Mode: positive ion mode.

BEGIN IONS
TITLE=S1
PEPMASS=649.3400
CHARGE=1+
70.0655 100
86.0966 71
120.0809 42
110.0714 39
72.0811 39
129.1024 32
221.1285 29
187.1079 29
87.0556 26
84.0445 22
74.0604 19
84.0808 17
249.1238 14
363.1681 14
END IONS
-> Ion formula probably C27H49N6O12+. Another ion of the same compound would help confirm this. Estimated probability 0.55. Observed at 2.7 min.
Peak formulas, by exact mass: m/z 70.0655 C4H8N+; m/z 72.0811 C4H10N+; m/z 74.0604 C3H8NO+; m/z 84.0445 C4H6NO+; m/z 84.0808 C5H10N+; m/z 86.0966 C5H12N+; m/z 87.0556 C3H7N2O+; m/z 110.0714 C5H8N3+; m/z 120.0809 C8H10N+; m/z 187.1079 C8H15N2O3+; m/z 221.1285 C12H17N2O2+; m/z 249.1238 C13H17N2O3+; m/z 363.1681 C19H25NO6+•

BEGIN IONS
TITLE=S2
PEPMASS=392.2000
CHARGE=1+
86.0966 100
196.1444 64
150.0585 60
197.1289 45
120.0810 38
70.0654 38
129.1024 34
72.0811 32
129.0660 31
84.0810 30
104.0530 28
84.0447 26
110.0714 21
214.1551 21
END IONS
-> Formula candidates: C20H30N3O3S+, score 0.49. Fragments with one fitting formula: 129.0660 C5H9N2O2+, 120.0810 C8H10N+, 110.0714 C5H8N3+, 86.0966 C5H12N+, 84.0810 C5H10N+, 84.0447 C4H6NO+, 72.0811 C4H10N+, 70.0654 C4H8N+. Commonly read as 120.0810 (phenylalanine immonium), 110.0714 (histidine immonium), 86.0966 (leucine or isoleucine immonium), though other structures fit. Observed at 1.4 min.

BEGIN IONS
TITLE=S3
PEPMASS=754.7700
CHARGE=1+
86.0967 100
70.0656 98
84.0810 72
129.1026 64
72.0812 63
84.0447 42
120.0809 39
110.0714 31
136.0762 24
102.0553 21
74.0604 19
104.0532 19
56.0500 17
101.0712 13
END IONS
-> Fragments with one fitting formula: 136.0762 C8H10NO+, 120.0809 C8H10N+, 110.0714 C5H8N3+, 102.0553 C4H8NO2+, 101.0712 C4H9N2O+, 86.0967 C5H12N+, 84.0810 C5H10N+, 84.0447 C4H6NO+, 74.0604 C3H8NO+, 72.0812 C4H10N+, 70.0656 C4H8N+, 56.0500 C3H6N+. Commonly read as 136.0762 (tyrosine immonium), 120.0809 (phenylalanine immonium), 110.0714 (histidine immonium), though other structures fit. Observed at 5.2 min.

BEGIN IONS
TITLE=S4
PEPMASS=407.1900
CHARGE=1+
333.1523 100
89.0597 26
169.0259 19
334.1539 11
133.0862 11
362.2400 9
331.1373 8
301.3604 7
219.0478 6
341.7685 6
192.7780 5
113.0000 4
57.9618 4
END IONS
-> Fragments with one fitting formula: 133.0862 C6H13O3+, 89.0597 C4H9O2+. Commonly read as 89.0597 (polyethylene glycol unit), though other structures fit. Observed at 6.9 min.

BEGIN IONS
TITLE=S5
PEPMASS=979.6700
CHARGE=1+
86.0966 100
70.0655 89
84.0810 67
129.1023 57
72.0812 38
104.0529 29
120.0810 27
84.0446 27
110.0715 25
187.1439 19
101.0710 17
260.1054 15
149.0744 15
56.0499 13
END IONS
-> Fragments with one fitting formula: 120.0810 C8H10N+, 110.0715 C5H8N3+, 101.0710 C4H9N2O+, 86.0966 C5H12N+, 84.0810 C5H10N+, 84.0446 C4H6NO+, 72.0812 C4H10N+, 70.0655 C4H8N+, 56.0499 C3H6N+. Commonly read as 120.0810 (phenylalanine immonium), 110.0715 (histidine immonium), 86.0966 (leucine or isoleucine immonium), though other structures fit. Observed at 4.2 min.

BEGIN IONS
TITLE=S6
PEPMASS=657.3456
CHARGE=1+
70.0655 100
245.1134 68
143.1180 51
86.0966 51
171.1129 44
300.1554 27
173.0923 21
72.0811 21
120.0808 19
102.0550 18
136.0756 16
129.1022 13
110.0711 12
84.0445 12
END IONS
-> Ion formula probably C29H49N6O11+. Estimated probability 0.58. Observed at 2.9 min.
Peak formulas, by exact mass: m/z 70.0655 C4H8N+; m/z 72.0811 C4H10N+; m/z 84.0445 C4H6NO+; m/z 86.0966 C5H12N+; m/z 102.0550 C4H8NO2+; m/z 110.0711 C5H8N3+; m/z 120.0808 C8H10N+; m/z 136.0756 C8H10NO+; m/z 143.1180 C7H15N2O+; m/z 171.1129 C8H15N2O2+; m/z 173.0923 C7H13N2O3+; m/z 245.1134 C10H17N2O5+; m/z 300.1554 C13H22N3O5+

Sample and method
Species: Mus musculus
Instrument: Q Exactive
Study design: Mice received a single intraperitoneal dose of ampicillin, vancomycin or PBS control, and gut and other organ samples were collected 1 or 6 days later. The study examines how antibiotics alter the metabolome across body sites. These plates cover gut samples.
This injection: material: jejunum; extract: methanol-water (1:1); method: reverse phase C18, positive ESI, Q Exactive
Dataset: ABX 3D Mouse Plates 1-16
Keywords: 3DMouse
